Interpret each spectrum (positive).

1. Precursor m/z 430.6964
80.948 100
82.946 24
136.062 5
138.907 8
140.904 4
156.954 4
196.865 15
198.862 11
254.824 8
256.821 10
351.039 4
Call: Reads as inorganic or metal-containing ion. Estimated probability 0.80. It comes off at 0.7 min.

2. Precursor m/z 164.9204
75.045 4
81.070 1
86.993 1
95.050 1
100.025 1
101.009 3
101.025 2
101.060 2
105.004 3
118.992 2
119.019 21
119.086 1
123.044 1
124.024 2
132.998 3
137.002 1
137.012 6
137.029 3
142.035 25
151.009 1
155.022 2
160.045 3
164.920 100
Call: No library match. No formula scored well. It comes off at 0.8 min.

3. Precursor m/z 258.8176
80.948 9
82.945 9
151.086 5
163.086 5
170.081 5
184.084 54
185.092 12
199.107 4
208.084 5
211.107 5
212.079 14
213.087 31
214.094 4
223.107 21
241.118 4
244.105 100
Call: Reads as inorganic or metal-containing ion. This scan alone may not settle the call. Estimated probability 0.78. It comes off at 0.8 min.

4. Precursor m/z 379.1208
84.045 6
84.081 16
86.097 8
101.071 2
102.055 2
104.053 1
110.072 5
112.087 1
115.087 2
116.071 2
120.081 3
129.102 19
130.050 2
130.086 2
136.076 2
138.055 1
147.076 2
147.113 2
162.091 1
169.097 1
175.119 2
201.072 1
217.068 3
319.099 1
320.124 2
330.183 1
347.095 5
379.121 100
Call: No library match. No formula scored well. Precursor loses CH4O to 347.095, C6H10O5 to 217.068. Fragments with one fitting formula: 162.091 C10H12NO+, 147.113 C6H15N2O2+, 147.076 C5H11N2O3+, 138.055 C7H8NO2+, 136.076 C8H10NO+, 130.086 C6H12NO2+, 130.050 C5H8NO3+, 129.102 C6H13N2O+, 120.081 C8H10N+, 116.071 C5H10NO2+, 115.087 C5H11N2O+, 112.087 C5H10N3+, 110.072 C5H8N3+, 102.055 C4H8NO2+, 101.071 C4H9N2O+, 86.097 C5H12N+, 84.081 C5H10N+, 84.045 C4H6NO+. It comes off at 0.9 min.

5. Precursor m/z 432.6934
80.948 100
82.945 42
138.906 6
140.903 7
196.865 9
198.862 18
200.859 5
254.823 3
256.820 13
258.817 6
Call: Reads as inorganic or metal-containing ion. Estimated probability 0.80. It comes off at 0.8 min.

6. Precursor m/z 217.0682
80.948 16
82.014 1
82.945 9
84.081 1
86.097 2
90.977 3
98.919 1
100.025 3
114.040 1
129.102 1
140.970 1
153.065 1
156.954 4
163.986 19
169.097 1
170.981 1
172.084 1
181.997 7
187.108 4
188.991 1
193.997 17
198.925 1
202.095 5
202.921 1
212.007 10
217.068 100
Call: Best ion formula, uncertain: C7H14NaO6+. This scan alone may not settle the call. It comes off at 0.7 min.

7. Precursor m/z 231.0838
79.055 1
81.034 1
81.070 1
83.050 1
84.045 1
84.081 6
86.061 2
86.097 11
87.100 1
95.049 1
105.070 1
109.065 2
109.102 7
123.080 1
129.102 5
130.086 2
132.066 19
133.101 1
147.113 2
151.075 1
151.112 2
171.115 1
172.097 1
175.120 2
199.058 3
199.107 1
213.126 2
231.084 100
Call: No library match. No formula scored well. Precursor loses CH4O to 199.058. Fragments with one fitting formula: 105.070 C8H9+, 95.049 C6H7O+, 84.045 C4H6NO+, 81.070 C6H9+, 81.034 C5H5O+, 79.055 C6H7+. It comes off at 1.0 min.

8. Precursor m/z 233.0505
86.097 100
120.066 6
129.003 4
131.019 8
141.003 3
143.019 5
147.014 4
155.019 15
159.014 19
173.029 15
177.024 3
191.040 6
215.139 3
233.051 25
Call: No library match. Formula candidates: C8H14N2O2PS+ (56% of fragment height). Precursor loses C2H4O2 to 173.029. It comes off at 1.0 min.

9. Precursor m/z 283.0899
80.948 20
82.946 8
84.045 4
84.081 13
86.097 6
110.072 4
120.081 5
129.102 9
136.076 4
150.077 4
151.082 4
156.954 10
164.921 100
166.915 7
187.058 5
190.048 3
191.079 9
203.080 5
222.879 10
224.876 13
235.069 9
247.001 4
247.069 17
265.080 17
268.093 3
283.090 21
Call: Ion formula C10H16N2NaO6+; adduct and structure open. This ion alone may not settle the call. Some main peaks are unassigned, so the spectrum may be mixed. It comes off at 0.7 min.

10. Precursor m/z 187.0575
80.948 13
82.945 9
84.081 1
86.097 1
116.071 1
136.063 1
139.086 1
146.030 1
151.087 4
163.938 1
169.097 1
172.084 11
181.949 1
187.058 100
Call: Best ion formula, uncertain: C6H12NaO5+. The call may need more than this one scan. It comes off at 0.9 min.

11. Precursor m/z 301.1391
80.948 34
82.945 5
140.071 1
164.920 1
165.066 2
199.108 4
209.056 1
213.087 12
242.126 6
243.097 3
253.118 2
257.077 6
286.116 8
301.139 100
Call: C13H21N2O6+; most likely C13H20N2O6 as [M+H]+. No structure assigned. It comes off at 0.9 min.

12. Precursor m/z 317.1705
80.948 27
82.945 18
186.100 9
230.090 8
245.113 100 C10H17N2O5+
317.170 19 C14H25N2O6+ (precursor)
Call: C14H25N2O6+; most likely C14H24N2O6 as [M+H]+. No structure assigned. Class: Carboxylic acids and derivatives. Estimated probability 0.70. It comes off at 0.8 min.

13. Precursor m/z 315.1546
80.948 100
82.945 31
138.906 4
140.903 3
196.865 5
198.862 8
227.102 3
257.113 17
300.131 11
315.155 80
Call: Ion formula C14H23N2O6+; adduct and structure open. This scan alone may not settle the call. Some main peaks are unassigned, so the spectrum may be mixed. It comes off at 0.9 min.

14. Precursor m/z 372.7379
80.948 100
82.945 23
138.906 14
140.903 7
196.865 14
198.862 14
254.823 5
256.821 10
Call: Reads as inorganic or metal-containing ion. Estimated probability 0.80. It comes off at 0.8 min.

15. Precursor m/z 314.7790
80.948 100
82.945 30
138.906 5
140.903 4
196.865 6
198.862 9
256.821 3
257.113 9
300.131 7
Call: Reads as inorganic or metal-containing ion. Estimated probability 0.80. It comes off at 0.8 min.

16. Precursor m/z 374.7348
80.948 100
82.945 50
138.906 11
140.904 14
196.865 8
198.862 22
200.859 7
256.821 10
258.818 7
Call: Reads as inorganic or metal-containing ion. Estimated probability 0.80. It comes off at 0.8 min.

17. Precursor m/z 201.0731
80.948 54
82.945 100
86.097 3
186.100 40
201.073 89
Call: Best ion formula, uncertain: C7H14NaO5+. The call may need more than this one scan. Some main peaks are unassigned, so the spectrum may be mixed. It comes off at 0.9 min.

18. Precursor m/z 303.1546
86.097 4
110.072 6
129.102 3
156.077 9
186.100 15
209.092 4
230.090 12 C9H14N2O5+•
245.113 100 C10H17N2O5+
271.129 4
303.153 19 C13H23N2O6+ (precursor)
Call: Best ion formula, uncertain: C13H23N2O6+. Estimated probability 0.60. It comes off at 1.0 min.
Chance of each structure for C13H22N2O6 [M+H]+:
  0.45 Palythinol, COC1=C(NCC(=O)O)CC(O)(CO)CC1=NC(C)CO
  0.55 something else

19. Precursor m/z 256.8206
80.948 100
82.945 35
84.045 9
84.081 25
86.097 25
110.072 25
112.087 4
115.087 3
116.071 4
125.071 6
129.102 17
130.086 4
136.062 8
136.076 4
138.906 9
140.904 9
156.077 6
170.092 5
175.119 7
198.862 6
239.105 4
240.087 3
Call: Reads as inorganic or metal-containing ion. This scan alone may not settle the call. Estimated probability 0.78. It comes off at 0.9 min.

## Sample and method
Source given for the study: environmental samples
Mass spectrometer: Q Exactive
Sample metadata: material: seawater dissolved organic matter; method: IODA acquisition, positive mode
Dataset: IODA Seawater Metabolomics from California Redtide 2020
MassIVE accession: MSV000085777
